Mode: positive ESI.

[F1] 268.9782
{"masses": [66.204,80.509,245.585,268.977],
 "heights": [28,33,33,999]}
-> Reads as siloxane background ion. This scan alone may not settle the call. RT = 4.0 min

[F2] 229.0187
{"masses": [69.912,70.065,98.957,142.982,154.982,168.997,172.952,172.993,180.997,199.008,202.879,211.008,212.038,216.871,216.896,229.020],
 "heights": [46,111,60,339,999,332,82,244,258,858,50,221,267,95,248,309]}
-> Neutral losses: H2O to 211.008, CH2O to 199.008, C2H4O2 to 168.997. RT = 4.1 min

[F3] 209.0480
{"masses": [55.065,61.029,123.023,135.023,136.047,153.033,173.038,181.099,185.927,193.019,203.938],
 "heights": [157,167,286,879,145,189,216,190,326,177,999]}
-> Reads as inorganic or metal-containing ion. This scan alone may not settle the call. RT = 4.2 min

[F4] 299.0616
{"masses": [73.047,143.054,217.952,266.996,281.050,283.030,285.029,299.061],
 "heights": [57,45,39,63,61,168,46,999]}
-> Reads as metal adduct ion. RT = 4.3 min

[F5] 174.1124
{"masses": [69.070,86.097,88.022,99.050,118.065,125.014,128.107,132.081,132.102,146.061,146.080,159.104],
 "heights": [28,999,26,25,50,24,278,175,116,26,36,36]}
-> [M+H]+ of C8H15NO3; a weak lead is N-acetyl-l-leucine, CC(=O)NC(CC(C)C)C(=O)O or something close to it. RT = 4.3 min.
Fragment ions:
86.097 C5H12N+ loss of C3H4O3
128.107 C7H14NO+ loss of CH2O2
132.102 C6H14NO2+ loss of C2H2O
Structure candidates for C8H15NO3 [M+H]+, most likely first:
62% N-acetyl-l-leucine, CC(=O)NC(CC(C)C)C(=O)O
6% N-Acetyl-allo-isoleucine, CCC(C)C(NC(C)=O)C(=O)O
6% N-acetyl-d-norleucine, CCCCC(NC(C)=O)C(=O)O
26% not listed

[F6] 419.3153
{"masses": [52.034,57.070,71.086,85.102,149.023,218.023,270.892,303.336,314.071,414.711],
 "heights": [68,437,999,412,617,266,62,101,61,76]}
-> By mass alone: 149.023 C8H5O3+, 85.102 C6H13+. Commonly read as 149.023 (phthalate), though other structures fit. RT = 4.3 min

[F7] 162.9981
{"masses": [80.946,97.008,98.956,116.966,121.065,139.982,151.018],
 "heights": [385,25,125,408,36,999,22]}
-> Reads as inorganic or metal-containing ion. RT = 4.4 min

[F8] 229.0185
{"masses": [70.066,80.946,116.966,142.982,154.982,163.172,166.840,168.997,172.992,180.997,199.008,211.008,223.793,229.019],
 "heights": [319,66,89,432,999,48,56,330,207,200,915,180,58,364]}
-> Neutral losses: H2O to 211.008, CH2O to 199.008, C2H4O2 to 168.997. RT = 4.5 min

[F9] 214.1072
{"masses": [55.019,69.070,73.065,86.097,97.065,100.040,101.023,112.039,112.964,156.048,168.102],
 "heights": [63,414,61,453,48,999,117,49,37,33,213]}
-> Likely 2-(3-carboxypropanoylamino)-3-methylpentanoic acid, CCC(C)C(NC(=O)CCC(=O)O)C(=O)O or a close isomer (C10H17NO5, [M+H-H2O]+). RT = 4.6 min.
Fragment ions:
55.019 C3H3O+
69.070 C5H9+
73.065 C4H9O+
86.097 C5H12N+
97.065 C6H9O+
100.040 C4H6NO2+
101.023 C4H5O3+
112.039 C5H6NO2+
168.102 C9H14NO2+ loss of CH2O2
Structure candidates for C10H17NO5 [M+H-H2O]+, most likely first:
86% 2-(3-carboxypropanoylamino)-3-methylpentanoic acid, CCC(C)C(NC(=O)CCC(=O)O)C(=O)O
6% N-succinyl-leucine, CC(C)CC(NC(=O)CCC(=O)O)C(=O)O
8% not listed

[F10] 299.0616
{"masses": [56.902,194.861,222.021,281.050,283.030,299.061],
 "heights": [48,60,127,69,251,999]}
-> Reads as metal adduct ion. This scan alone may not settle the call. RT = 4.7 min

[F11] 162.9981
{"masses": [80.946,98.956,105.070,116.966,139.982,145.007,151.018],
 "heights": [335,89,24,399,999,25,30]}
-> Reads as inorganic or metal-containing ion. RT = 4.8 min

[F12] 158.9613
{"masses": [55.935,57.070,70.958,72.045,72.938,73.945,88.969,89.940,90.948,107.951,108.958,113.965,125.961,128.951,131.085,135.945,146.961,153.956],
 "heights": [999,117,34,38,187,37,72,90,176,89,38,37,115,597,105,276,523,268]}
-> Reads as inorganic or metal-containing ion. RT = 4.8 min

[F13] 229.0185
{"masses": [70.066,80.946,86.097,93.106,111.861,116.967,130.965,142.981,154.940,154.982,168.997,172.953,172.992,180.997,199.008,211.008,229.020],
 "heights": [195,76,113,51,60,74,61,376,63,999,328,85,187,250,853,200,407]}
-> Neutral losses: H2O to 211.008, CH2O to 199.008, C2H4O2 to 168.997. RT = 4.9 min

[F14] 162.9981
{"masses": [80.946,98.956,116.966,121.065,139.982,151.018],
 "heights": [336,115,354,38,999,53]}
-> Reads as inorganic or metal-containing ion. RT = 5.1 min

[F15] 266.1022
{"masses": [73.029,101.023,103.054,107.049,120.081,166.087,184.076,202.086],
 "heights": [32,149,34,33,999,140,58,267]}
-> [M+H]+ of C13H15NO5, probably N-succinyl-phenylalanine, O=C(O)CCC(=O)NC(Cc1ccccc1)C(=O)O. Likely class: Carboxylic acids and derivatives. RT = 5.3 min.
Fragment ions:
101.023 C4H5O3+ (*C(=O)CCC(=O)O)
120.081 C8H10N+ phenylalanine immonium
166.087 C9H12NO2+ (*NC(Cc1ccccc1)C(=O)O)
184.076 C12H10NO+ loss of CH6O4
202.086 C12H12NO2+ loss of CH2O2 + H2O
Structure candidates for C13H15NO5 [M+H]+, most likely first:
75% N-succinyl-phenylalanine, O=C(O)CCC(=O)NC(Cc1ccccc1)C(=O)O
25% not listed

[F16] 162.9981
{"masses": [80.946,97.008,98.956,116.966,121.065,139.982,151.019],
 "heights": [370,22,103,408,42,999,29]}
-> Reads as inorganic or metal-containing ion. RT = 5.8 min

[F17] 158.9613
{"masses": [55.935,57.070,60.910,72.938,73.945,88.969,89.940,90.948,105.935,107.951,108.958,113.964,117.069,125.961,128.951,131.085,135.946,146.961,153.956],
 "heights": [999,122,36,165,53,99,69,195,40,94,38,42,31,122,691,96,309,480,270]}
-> Reads as inorganic or metal-containing ion. RT = 5.9 min

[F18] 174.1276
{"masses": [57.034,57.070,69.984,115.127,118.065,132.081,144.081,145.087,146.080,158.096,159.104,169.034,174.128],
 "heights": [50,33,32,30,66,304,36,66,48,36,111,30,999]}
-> Likely 2,2,4-Trimethyl-1,2-dihydroquinoline, CC1=CC(C)(C)Nc2ccccc21 or a close isomer (C12H15N, [M+H]+). RT = 6.1 min.
Fragment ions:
57.070 C4H9+
118.065 C8H8N+ loss of C4H8
132.081 C9H10N+ loss of C3H6
144.081 C10H10N+ loss of C2H6
158.096 C11H12N+ loss of CH4
159.104 C11H13N+•
174.128 C12H16N+ precursor
Structure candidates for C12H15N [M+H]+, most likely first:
38% 2,2,4-Trimethyl-1,2-dihydroquinoline, CC1=CC(C)(C)Nc2ccccc21
62% not listed

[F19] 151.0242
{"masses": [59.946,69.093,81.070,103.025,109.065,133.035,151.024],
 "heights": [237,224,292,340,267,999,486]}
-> No confident match or formula. RT = 6.2 min

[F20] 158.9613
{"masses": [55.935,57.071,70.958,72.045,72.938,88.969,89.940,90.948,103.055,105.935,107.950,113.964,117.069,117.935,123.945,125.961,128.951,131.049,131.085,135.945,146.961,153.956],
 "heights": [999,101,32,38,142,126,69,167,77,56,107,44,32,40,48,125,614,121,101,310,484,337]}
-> Reads as inorganic or metal-containing ion. RT = 6.3 min

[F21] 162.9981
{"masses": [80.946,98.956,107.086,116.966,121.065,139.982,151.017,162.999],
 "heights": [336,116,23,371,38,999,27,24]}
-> Reads as inorganic or metal-containing ion. RT = 6.3 min

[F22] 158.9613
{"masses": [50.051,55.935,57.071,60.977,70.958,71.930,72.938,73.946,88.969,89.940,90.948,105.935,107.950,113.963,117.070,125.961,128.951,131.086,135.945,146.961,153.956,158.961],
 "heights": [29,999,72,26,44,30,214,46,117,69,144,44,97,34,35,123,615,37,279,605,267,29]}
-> Reads as inorganic or metal-containing ion. RT = 6.7 min

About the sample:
Source: Escherichia coli
MS platform: Q Exactive HF
Preparation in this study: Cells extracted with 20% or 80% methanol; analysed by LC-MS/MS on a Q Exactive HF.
This injection: strain: BW25113; extract: 80% methanol; genotype: cutA knockout
Project: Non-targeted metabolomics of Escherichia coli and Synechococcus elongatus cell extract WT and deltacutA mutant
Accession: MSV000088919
